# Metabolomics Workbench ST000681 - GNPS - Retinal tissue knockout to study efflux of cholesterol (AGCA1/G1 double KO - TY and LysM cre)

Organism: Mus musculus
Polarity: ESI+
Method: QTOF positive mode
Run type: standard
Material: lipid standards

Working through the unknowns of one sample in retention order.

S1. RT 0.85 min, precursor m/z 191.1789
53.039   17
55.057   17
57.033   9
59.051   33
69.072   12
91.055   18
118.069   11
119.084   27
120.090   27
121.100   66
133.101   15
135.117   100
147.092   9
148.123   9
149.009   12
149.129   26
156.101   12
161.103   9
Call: The ion is C14H23+.

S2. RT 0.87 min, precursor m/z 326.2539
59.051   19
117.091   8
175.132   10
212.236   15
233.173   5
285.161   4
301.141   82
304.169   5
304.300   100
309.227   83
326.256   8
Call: The ion is C15H36NO6+. A better scan would help confirm this. Much of the strong signal is not assigned to this ion.

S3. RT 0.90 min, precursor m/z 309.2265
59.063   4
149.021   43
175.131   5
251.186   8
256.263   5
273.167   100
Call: Ion formula probably C15H33O6+. This ion alone may not settle the call. Much of the strong signal is not assigned to this ion.

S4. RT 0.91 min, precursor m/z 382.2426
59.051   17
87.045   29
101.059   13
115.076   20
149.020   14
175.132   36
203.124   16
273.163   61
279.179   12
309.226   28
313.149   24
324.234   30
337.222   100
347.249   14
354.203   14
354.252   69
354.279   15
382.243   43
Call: Precursor loses CH3NO to 337.222. By mass alone: 115.076 C6H11O2+, 87.045 C4H7O2+. No confident formula. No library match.

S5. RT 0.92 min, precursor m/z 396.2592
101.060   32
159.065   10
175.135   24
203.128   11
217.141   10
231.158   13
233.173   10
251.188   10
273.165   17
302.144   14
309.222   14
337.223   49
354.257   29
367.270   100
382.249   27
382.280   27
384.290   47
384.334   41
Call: By mass alone: 101.060 C5H9O2+. No confident formula. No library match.

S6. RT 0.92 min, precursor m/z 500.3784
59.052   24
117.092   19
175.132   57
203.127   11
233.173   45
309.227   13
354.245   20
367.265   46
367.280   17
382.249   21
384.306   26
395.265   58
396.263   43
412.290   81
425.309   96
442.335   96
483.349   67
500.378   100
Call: Ion formula probably C24H54NO9+.

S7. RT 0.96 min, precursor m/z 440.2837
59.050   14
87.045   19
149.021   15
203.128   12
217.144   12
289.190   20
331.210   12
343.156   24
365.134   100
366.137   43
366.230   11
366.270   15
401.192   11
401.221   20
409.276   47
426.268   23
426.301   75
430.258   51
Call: By mass alone: 87.045 C4H7O2+. No confident formula. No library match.

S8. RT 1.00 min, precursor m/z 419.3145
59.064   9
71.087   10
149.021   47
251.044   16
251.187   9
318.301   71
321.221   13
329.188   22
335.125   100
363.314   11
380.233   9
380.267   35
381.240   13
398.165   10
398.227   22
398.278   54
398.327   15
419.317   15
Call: Ion formula probably C26H43O4+. The call may need more than this one scan. Much of the strong signal is not assigned to this ion.

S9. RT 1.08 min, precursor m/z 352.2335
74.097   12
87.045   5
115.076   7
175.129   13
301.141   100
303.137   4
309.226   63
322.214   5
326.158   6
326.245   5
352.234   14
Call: Precursor loses HNCO to 309.226. By mass alone: 115.076 C6H11O2+, 87.045 C4H7O2+. No confident formula. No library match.

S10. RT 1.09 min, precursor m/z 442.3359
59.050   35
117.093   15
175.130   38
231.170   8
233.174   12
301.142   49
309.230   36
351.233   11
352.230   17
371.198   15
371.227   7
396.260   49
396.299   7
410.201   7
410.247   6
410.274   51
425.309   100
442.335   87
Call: The ion is C21H48NO8+. A better scan would help confirm this.

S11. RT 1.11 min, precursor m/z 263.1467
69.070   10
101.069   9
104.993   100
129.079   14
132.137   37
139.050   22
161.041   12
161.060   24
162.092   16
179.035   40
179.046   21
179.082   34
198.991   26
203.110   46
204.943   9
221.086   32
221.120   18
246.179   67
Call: By mass alone: 132.137 C7H18NO+, 69.070 C5H9+. No confident formula. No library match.

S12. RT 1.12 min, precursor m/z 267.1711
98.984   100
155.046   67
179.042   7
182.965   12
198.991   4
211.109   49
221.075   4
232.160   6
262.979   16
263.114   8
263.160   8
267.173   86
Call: Ion C12H28O4P+, likely [M+H]+ of C12H27O4P; structure open. A better scan would help confirm this.
Peaks: 98.984 H4O4P+; 155.046 C4H12O4P+; 211.109 C8H20O4P+ (loss of C4H8); 267.173 precursor
Possible structures for C12H27O4P [M+H]+ (probability): 21% Tributyl phosphate, CCCCOP(=O)(OCCCC)OCCCC; 13% Triisobutyl phosphate, CC(C)COP(=O)(OCC(C)C)OCC(C)C; 66% not listed

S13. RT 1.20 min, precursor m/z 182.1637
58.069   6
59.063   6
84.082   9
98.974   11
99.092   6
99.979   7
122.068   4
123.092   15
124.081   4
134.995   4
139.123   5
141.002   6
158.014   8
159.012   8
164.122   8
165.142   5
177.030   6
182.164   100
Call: By mass alone: 139.123 C8H15N2+, 123.092 C7H11N2+, 99.092 C5H11N2+. No confident formula. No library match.

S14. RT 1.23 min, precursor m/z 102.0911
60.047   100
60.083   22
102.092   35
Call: Ion formula probably C5H12NO+. Much of the strong signal is not assigned to this ion.

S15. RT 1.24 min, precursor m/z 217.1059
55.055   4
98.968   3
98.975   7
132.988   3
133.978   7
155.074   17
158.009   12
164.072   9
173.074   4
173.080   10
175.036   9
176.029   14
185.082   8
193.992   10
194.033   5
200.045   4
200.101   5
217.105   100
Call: By mass alone: 55.055 C4H7+. No confident formula. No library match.

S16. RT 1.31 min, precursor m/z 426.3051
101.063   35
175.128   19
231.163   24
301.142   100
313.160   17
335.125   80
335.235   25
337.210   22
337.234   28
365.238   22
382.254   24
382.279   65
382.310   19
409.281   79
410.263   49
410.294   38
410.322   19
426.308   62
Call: No confident formula. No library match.

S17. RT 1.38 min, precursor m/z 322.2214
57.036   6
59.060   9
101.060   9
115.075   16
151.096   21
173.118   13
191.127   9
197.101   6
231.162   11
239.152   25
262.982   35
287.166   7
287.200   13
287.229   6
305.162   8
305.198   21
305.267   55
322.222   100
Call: By mass alone: 101.060 C5H9O2+, 59.060 C2H7N2+. No confident formula. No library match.

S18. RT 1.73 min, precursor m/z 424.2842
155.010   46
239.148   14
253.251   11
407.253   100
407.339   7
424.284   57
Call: Candidate ion formulas, none certain: C20H43NO6P+, score 0.21. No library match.

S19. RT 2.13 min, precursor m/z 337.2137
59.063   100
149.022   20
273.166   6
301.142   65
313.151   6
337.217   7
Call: Likely metal adduct ion.

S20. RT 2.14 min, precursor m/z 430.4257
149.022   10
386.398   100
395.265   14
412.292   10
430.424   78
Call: Ion formula probably C26H56NO3+. A better scan would help confirm this.
Peaks: 386.398 C24H52NO2+ (loss of C2H4O); 430.424 precursor

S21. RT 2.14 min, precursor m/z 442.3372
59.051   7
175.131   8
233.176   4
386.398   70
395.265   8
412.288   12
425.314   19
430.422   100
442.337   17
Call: The ion is C21H48NO8+. A better scan would help confirm this. Much of the strong signal is not assigned to this ion.

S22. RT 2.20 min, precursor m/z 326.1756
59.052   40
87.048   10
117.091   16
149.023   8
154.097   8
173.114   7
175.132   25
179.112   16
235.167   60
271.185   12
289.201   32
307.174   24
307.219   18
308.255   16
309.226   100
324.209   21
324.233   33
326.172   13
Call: By mass alone: 154.097 C7H12N3O+, 117.091 C6H13O2+. No confident formula. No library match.

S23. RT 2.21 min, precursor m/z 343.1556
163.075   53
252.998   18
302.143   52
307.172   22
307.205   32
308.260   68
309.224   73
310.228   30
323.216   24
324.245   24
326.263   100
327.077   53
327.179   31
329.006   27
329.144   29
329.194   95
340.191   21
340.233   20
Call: No confident formula. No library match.

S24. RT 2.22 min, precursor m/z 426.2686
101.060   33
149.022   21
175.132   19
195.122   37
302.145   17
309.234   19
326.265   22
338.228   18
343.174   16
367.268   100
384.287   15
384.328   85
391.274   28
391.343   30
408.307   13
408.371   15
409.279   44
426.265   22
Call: By mass alone: 101.060 C5H9O2+. No confident formula. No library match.

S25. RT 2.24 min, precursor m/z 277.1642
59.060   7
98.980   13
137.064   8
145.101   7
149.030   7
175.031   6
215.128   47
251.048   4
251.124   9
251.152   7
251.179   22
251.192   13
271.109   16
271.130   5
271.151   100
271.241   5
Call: By mass alone: 59.060 C2H7N2+. No confident formula. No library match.
